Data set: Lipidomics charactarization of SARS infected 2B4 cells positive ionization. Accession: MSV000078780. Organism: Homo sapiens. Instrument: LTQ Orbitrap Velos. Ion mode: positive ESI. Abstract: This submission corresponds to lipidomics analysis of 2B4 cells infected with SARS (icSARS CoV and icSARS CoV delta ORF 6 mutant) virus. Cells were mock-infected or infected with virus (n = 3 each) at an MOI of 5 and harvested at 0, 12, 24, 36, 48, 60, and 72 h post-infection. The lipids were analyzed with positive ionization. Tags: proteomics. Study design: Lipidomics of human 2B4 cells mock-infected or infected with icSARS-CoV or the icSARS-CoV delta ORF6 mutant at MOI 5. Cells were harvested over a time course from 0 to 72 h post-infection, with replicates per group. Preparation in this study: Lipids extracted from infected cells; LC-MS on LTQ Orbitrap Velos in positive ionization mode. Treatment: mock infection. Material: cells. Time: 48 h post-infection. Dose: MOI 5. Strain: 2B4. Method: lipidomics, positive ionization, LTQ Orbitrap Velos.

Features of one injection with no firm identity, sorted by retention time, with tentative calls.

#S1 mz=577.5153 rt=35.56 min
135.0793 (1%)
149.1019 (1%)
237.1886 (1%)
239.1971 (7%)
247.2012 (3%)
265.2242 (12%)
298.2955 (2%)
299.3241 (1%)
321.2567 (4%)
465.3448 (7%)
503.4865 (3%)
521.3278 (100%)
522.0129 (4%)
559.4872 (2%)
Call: Ion formula probably C37H69O4+. A better scan would help confirm this. Some main peaks are unassigned, so the spectrum may be mixed.

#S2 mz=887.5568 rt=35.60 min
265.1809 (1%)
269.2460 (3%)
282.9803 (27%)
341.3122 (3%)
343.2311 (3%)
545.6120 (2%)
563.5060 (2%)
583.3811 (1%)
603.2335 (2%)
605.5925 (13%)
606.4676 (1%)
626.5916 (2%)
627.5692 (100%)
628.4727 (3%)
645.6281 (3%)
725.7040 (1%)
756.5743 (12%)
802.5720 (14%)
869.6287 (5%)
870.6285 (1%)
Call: C45H85NaO13P+; most likely C45H85O13P as [M+Na]+. No structure assigned. Class: Glycerophospholipids. A better scan would help confirm this.
Assigned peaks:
- 282.9803 = C5H9NaO10P+
- 627.5692 = C42H75O3+

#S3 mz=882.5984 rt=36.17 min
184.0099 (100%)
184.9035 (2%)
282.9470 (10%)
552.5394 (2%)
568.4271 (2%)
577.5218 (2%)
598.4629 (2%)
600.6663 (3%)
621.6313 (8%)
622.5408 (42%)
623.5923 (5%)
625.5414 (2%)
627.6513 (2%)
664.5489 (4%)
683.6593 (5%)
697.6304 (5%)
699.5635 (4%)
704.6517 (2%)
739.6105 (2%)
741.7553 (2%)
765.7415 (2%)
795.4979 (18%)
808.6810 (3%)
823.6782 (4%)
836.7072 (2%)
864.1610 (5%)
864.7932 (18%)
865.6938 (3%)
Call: Ion formula probably C52H85NO8P+. A better scan would help confirm this.

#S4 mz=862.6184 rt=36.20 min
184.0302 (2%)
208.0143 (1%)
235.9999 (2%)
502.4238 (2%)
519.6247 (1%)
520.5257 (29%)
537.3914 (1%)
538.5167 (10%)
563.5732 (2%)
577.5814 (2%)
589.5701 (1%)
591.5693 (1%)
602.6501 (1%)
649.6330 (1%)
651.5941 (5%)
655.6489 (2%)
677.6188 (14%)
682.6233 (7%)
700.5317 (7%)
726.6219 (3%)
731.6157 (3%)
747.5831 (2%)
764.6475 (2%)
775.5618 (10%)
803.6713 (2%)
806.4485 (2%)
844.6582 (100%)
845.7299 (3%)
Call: Ion formula probably C46H88NO13+. A better scan would help confirm this. Some main peaks are unassigned, so the spectrum may be mixed.

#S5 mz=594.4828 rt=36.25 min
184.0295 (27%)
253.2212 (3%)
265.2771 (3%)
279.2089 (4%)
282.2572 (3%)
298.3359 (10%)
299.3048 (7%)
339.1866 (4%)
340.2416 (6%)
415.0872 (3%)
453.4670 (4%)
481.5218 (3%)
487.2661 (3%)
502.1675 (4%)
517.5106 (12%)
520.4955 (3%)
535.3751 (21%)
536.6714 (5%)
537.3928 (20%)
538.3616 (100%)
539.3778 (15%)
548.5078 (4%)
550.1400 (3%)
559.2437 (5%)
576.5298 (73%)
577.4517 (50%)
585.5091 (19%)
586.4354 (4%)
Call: The ion is C32H69NO6P+. A better scan would help confirm this. Some main peaks are unassigned, so the spectrum may be mixed.

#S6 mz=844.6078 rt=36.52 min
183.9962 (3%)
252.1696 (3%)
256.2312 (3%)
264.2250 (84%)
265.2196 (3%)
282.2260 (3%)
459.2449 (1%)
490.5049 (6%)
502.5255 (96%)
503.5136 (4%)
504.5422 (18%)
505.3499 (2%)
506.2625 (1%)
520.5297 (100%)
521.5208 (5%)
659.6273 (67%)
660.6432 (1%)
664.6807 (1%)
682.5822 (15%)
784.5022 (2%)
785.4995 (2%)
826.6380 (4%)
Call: Ion formula probably C46H86NO12+. A better scan would help confirm this.

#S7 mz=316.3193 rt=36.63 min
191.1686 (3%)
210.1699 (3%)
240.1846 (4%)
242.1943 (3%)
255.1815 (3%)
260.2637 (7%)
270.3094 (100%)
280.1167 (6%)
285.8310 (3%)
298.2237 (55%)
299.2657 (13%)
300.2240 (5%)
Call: Ion formula probably C19H42NO2+.

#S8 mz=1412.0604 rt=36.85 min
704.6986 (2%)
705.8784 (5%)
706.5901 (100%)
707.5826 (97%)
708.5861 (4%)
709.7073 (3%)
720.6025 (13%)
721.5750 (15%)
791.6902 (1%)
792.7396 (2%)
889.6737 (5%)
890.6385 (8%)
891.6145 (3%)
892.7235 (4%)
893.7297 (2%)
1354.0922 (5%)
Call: Ion formula probably C76H153N2O16P2+. This ion alone may not settle the call. Some main peaks are unassigned, so the spectrum may be mixed.

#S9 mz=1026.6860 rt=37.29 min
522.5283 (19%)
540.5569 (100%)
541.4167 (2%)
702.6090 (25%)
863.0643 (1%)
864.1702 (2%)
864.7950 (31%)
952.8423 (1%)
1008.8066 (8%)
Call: Ion formula probably C52H100NO18+. A better scan would help confirm this. Some main peaks are unassigned, so the spectrum may be mixed.

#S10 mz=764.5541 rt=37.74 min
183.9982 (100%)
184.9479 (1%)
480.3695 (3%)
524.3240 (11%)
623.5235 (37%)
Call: Ion formula probably C44H79NO7P+. A better scan would help confirm this. Some main peaks are unassigned, so the spectrum may be mixed.

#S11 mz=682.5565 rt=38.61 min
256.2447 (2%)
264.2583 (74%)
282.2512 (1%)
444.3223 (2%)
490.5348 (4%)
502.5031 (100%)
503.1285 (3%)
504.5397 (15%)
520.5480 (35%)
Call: Ion formula probably C40H76NO7+. A better scan would help confirm this.

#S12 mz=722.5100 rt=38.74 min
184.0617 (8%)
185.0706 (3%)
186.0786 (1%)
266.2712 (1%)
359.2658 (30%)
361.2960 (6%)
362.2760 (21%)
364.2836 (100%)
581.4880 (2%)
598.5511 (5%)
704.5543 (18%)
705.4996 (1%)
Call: The ion is C41H73NO7P+. A better scan would help confirm this.
Assigned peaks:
- 364.2836 = C22H38NO3+
- 598.5511 = C40H72NO2+

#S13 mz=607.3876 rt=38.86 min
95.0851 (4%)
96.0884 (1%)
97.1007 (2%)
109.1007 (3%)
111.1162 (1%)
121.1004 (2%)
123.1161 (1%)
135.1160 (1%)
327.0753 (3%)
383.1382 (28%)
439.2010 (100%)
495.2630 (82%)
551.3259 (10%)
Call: C38H56O4P+; most likely C38H55O4P as [M+H]+. No structure assigned.
Ranked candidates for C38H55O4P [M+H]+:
- 0.16 CC(C)(C)c1ccc(OP(=O)(Oc2ccc(C(C)(C)C)cc2C(C)(C)C)Oc2ccc(C(C)(C)C)cc2C(C)(C)C)cc1 (in silico)
- 0.04 (2-tert-butylphenyl) bis(2,4-ditert-butylphenyl) phosphate, CC(C)(C)c1ccc(OP(=O)(Oc2ccccc2C(C)(C)C)Oc2ccc(C(C)(C)C)cc2C(C)(C)C)c(C(C)(C)C)c1
- 0.80 none of these
Assigned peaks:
- 95.0851 = C7H11+
- 383.1382 = C22H24O4P+
- 439.2010 = C26H32O4P+
- 495.2630 = C30H40O4P+
- 551.3259 = C34H48O4P+ loss of C4H8

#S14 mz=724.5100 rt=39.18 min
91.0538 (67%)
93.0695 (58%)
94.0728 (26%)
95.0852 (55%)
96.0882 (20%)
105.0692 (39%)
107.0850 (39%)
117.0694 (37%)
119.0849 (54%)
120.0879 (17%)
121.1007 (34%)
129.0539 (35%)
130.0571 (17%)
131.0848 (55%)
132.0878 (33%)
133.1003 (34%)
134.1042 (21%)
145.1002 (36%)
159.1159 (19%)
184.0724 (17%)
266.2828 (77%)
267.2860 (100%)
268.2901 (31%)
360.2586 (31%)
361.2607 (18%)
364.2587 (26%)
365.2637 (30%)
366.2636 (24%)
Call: By mass alone: 159.1159 C12H15+, 145.1002 C11H13+, 133.1003 C10H13+, 131.0848 C10H11+, 129.0539 C6H9O3+, 121.1007 C9H13+, 119.0849 C9H11+, 117.0694 C9H9+, 107.0850 C8H11+, 105.0692 C8H9+, 95.0852 C7H11+, 93.0695 C7H9+, 91.0538 C7H7+. Possible markers: 91.0538 (benzyl or tropylium).

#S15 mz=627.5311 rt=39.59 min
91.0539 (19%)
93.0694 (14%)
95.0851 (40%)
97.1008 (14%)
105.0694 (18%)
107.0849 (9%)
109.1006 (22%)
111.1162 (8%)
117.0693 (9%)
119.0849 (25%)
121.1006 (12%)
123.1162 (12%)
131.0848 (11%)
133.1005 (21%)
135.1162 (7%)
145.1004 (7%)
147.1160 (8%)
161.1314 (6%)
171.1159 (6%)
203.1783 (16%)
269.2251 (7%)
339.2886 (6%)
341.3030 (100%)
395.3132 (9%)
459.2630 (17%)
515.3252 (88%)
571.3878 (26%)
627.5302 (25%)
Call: Ion formula probably C41H71O4+. Class: Glycerolipids.
Assigned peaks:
- 91.0539 = C7H7+
- 93.0694 = C7H9+
- 95.0851 = C7H11+
- 97.1008 = C7H13+
- 105.0694 = C8H9+
- 107.0849 = C8H11+
- 109.1006 = C8H13+
- 111.1162 = C8H15+
- 117.0693 = C9H9+
- 119.0849 = C9H11+
- 121.1006 = C9H13+
- 123.1162 = C9H15+
- 131.0848 = C10H11+
- 133.1005 = C10H13+
- 135.1162 = C10H15+
- 145.1004 = C11H13+
- 147.1160 = C11H15+
- 161.1314 = C12H17+
- 171.1159 = C13H15+
- 203.1783 = C15H23+
- 269.2251 = C20H29+
- 339.2886 = C21H39O3+
- 341.3030 = C21H41O3+
- 395.3132 = C24H43O4+
- 627.5302 = C41H71O4+ precursor

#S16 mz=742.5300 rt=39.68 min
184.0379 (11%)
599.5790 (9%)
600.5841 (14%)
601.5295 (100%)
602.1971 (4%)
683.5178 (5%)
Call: Ion formula probably C39H78NNaO8P+. A better scan would help confirm this.
Assigned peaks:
- 184.0379 = C11H6NO2+
- 601.5295 = C36H74O4P+

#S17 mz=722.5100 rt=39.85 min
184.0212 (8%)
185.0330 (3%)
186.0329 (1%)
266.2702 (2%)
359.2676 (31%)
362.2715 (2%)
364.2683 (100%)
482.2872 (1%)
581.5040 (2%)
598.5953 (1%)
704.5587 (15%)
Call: Ion formula probably C41H73NO7P+. A better scan would help confirm this.

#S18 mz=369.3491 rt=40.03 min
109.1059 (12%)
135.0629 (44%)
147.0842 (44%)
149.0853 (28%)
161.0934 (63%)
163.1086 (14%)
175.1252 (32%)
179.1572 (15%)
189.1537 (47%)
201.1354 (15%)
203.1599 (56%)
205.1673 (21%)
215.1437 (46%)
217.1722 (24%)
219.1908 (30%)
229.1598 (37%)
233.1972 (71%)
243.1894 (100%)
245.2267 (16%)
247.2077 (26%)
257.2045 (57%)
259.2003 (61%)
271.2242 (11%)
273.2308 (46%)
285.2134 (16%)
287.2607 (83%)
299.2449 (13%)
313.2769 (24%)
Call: Ion formula probably C27H45+. A better scan would help confirm this. Some main peaks are unassigned, so the spectrum may be mixed.

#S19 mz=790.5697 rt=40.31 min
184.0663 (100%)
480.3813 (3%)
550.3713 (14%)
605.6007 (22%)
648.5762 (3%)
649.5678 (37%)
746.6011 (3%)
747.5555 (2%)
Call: Ion formula probably C46H81NO7P+.
